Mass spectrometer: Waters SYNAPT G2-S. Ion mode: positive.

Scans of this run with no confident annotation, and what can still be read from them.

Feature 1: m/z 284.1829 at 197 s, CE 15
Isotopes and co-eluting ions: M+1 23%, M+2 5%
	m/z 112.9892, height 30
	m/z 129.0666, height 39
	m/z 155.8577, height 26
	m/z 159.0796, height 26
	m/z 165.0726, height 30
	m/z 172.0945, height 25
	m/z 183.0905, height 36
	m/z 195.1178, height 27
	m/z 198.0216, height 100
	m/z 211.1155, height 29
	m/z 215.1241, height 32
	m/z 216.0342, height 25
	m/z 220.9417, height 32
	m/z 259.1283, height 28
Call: Ion formula probably C15H26NO4+. This scan alone may not settle the call. Some main peaks are unassigned, so the spectrum may be mixed.

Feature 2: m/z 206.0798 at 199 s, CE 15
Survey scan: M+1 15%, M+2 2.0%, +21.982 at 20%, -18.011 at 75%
	m/z 115.0533, height 31, annotation C9H7+
	m/z 116.0598, height 10
	m/z 117.0576, height 9
	m/z 118.0637, height 61
	m/z 130.0641, height 100, annotation C9H8N+ indolylmethyl (quinolinium)
	m/z 131.0665, height 18
	m/z 132.0797, height 14, annotation C9H10N+
	m/z 143.0700, height 9
	m/z 144.0798, height 8, annotation C10H10N+
	m/z 146.0587, height 11
	m/z 146.0682, height 8
	m/z 164.0266, height 8
	m/z 170.0584, height 37
	m/z 188.0702, height 12, annotation C11H10NO2+
Call: Likely Indolelactic acid, O=C(O)C(O)Cc1c[nH]c2ccccc12 (C11H11NO3, [M+H]+).
Possible structures for C11H11NO3 [M+H]+ (probability): 0.86 Indolelactic acid, O=C(O)C(O)Cc1c[nH]c2ccccc12; 0.14 not listed

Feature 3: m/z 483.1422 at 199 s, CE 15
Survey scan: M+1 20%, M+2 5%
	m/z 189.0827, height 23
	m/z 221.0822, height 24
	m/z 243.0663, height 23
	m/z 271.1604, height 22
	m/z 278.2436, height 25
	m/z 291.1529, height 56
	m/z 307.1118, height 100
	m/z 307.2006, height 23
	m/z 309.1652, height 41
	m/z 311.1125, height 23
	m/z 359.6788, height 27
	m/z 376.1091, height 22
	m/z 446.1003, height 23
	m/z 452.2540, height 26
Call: Ion formula probably C20H28NaO12+. This scan alone may not settle the call. Some main peaks are unassigned, so the spectrum may be mixed.

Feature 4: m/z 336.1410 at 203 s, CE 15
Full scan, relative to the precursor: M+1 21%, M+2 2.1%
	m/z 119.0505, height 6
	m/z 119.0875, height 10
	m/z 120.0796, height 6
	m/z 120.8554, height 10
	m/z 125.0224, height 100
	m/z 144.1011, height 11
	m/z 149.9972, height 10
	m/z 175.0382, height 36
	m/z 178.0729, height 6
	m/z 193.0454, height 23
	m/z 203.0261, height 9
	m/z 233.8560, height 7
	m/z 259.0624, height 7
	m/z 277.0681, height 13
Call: Ion formula probably C21H20NO3+. The selected precursor is its M+2 isotope peak.

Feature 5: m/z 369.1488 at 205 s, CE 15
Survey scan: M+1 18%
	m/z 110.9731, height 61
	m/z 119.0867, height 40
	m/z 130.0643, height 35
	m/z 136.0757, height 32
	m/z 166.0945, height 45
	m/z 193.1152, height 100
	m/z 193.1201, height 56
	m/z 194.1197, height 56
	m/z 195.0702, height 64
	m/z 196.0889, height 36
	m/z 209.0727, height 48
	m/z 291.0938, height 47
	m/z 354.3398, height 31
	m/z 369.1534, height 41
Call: Ion formula probably C16H26NaO8+. This scan alone may not settle the call. Some main peaks are unassigned, so the spectrum may be mixed.

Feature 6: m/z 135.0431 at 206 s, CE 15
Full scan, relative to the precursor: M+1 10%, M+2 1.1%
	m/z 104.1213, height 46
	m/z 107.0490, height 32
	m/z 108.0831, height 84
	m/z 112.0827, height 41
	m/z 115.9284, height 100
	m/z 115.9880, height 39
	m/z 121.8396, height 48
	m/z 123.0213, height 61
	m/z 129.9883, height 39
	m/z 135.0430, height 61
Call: The ion is C8H7O2+. This scan alone may not settle the call. Some main peaks are unassigned, so the spectrum may be mixed.

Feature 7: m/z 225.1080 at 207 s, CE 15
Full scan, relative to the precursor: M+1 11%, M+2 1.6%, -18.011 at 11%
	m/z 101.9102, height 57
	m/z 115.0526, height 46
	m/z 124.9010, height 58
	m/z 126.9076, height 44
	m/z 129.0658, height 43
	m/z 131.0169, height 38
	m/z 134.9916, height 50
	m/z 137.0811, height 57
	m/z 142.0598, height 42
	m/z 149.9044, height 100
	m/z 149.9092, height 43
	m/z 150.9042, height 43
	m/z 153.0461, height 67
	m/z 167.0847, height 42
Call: By mass alone: 142.0598 C5H8N3O2+.

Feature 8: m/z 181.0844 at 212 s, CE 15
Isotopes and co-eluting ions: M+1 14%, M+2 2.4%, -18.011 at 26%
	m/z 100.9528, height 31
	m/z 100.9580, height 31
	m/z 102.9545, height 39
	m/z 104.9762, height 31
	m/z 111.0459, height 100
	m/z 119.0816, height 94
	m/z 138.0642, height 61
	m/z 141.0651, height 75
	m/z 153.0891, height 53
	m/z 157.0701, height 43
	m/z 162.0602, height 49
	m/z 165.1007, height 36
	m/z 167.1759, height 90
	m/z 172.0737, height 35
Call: The ion is C10H13O3+. This scan alone may not settle the call. Some main peaks are unassigned, so the spectrum may be mixed.

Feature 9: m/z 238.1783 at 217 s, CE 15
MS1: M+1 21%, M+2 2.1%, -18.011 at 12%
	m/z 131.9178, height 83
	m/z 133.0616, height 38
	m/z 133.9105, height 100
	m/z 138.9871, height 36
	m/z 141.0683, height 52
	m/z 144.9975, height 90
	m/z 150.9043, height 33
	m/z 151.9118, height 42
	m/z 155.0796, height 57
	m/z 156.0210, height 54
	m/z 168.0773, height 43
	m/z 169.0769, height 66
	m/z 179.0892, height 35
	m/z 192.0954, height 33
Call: Ion formula probably C14H24NO2+. This scan alone may not settle the call. Some main peaks are unassigned, so the spectrum may be mixed.

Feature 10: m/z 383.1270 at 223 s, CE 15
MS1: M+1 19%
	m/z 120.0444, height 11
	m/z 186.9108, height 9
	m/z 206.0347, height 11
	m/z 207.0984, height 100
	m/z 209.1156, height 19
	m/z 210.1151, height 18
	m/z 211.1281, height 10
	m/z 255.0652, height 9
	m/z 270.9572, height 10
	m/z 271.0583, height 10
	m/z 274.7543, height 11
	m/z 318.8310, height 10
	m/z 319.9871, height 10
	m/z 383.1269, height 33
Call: Formula candidates: C17H23N2O6S+ 0.10.

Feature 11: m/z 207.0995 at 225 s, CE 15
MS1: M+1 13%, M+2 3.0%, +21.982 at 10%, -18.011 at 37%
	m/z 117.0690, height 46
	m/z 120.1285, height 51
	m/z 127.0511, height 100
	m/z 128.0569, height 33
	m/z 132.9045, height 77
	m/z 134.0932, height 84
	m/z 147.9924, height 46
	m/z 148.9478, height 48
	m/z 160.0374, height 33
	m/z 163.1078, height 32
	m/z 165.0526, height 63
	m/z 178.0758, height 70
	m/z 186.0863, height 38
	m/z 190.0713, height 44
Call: Ion formula probably C12H15O3+. This scan alone may not settle the call. Some main peaks are unassigned, so the spectrum may be mixed.

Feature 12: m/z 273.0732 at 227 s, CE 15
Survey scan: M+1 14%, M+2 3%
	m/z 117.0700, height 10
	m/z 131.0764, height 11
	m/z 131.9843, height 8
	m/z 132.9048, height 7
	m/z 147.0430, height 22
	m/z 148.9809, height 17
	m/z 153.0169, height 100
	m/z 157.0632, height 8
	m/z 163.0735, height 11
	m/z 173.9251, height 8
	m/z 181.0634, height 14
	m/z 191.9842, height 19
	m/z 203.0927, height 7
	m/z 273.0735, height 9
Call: The ion is C15H13O5+. This scan alone may not settle the call.

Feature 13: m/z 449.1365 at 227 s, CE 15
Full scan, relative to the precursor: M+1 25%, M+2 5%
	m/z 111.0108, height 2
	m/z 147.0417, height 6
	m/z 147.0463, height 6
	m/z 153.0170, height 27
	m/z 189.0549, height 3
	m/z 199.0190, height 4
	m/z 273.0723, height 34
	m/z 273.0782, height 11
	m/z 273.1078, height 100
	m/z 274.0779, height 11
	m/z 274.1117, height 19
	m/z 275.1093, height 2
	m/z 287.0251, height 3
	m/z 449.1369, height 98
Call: Formula candidates: C21H25N2O7S+ 0.14.

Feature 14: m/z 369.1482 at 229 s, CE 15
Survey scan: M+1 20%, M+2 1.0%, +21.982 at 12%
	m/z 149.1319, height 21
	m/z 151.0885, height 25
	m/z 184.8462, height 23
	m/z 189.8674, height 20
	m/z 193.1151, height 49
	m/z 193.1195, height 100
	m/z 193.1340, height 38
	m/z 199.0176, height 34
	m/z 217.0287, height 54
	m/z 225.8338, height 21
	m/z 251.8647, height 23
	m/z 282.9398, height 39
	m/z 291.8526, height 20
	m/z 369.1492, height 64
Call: Ion formula probably C16H26NaO8+. This scan alone may not settle the call. Some main peaks are unassigned, so the spectrum may be mixed.

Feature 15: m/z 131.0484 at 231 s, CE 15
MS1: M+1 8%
	m/z 102.0472, height 9
	m/z 103.0535, height 100, annotation C8H7+
	m/z 103.1278, height 4
	m/z 104.0567, height 26
	m/z 114.8730, height 5
	m/z 119.9034, height 6
	m/z 121.0838, height 6
	m/z 121.8509, height 4
	m/z 122.9690, height 7
	m/z 125.9732, height 8
	m/z 129.0452, height 6
	m/z 131.0507, height 28
Call: The ion is C9H7O+. This scan alone may not settle the call.
Possible structures for C9H8O2 [M+H-H2O]+ (probability): 0.18 Cinnamic acid, O=C(O)C=Cc1ccccc1; 0.82 not listed
